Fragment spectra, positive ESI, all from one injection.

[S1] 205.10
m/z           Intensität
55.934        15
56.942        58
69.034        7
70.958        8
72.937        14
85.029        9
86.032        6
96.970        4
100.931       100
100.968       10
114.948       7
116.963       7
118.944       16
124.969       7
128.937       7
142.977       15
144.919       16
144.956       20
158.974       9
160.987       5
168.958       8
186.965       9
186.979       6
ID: Reads as inorganic or metal-containing ion. Retention time: 2.1 min.

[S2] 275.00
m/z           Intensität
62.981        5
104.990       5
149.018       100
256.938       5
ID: Reads as inorganic or metal-containing ion. A better scan would help confirm this. Retention time: 2.1 min.

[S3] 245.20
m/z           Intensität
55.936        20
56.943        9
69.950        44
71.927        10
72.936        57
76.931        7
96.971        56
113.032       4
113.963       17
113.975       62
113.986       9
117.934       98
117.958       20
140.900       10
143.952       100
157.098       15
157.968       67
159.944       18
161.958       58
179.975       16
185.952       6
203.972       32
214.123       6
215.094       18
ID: Reads as inorganic or metal-containing ion. Retention time: 2.1 min.

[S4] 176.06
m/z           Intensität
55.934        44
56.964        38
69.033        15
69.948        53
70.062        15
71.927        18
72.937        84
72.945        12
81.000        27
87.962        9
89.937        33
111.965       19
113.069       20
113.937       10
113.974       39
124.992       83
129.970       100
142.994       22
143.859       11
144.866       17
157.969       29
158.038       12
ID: Reads as inorganic or metal-containing ion. Retention time: 2.1 min.

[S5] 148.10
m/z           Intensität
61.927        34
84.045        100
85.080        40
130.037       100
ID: Reads as inorganic or metal-containing ion. A better scan would help confirm this. Retention time: 2.1 min.

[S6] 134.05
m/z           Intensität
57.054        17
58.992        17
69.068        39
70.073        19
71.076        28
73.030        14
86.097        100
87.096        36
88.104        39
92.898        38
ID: Reads as inorganic or metal-containing ion. A better scan would help confirm this. Retention time: 2.1 min.

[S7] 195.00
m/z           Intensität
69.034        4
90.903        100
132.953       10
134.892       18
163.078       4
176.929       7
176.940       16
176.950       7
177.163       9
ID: Reads as inorganic or metal-containing ion. Retention time: 2.1 min.

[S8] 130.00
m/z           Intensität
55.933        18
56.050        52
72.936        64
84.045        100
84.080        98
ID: Reads as inorganic or metal-containing ion. A better scan would help confirm this. Retention time: 2.1 min.

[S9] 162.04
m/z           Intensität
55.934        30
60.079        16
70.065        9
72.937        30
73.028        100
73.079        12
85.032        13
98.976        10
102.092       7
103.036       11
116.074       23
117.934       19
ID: Formula: undetermined. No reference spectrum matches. Retention time: 2.1 min.

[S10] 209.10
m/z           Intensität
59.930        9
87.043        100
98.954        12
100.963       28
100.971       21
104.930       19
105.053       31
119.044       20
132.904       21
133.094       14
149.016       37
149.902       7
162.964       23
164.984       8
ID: Reads as inorganic or metal-containing ion. A better scan would help confirm this. Retention time: 2.1 min.

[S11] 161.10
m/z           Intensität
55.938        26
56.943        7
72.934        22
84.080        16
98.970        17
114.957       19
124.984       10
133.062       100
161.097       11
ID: Reads as inorganic or metal-containing ion. Retention time: 2.1 min.

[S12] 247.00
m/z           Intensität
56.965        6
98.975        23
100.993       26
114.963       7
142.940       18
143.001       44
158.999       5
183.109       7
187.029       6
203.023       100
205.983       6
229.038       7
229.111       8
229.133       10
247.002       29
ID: Reads as inorganic or metal-containing ion. A better scan would help confirm this. Retention time: 2.1 min.

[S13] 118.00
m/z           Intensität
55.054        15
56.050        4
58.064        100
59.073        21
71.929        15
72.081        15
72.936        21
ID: Reads as inorganic or metal-containing ion. A better scan would help confirm this. Retention time: 2.1 min.

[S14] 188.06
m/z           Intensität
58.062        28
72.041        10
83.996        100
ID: Reads as inorganic or metal-containing ion. A better scan would help confirm this. Retention time: 2.1 min.

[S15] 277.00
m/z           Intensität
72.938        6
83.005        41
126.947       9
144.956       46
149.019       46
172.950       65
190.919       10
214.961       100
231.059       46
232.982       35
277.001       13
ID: Reads as inorganic or metal-containing ion. A better scan would help confirm this. Retention time: 2.1 min.

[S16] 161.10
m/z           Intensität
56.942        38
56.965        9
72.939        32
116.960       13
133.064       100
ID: Reads as inorganic or metal-containing ion. A better scan would help confirm this. Retention time: 2.1 min.

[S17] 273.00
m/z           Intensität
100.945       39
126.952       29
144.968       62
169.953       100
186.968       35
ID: Reads as inorganic or metal-containing ion. A better scan would help confirm this. Retention time: 2.1 min.

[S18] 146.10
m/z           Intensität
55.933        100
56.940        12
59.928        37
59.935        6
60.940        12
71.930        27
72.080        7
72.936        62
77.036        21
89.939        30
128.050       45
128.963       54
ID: Reads as inorganic or metal-containing ion. Retention time: 2.1 min.

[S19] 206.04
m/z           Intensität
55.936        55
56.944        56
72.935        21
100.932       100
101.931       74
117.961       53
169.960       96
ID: Reads as inorganic or metal-containing ion. Retention time: 2.1 min.

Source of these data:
Species: Mus musculus
Instrument: ABI Sciex 5600 TripleTOF
Treatment: none (chow diet)
Material: serum
Genotype: wild type
Dataset: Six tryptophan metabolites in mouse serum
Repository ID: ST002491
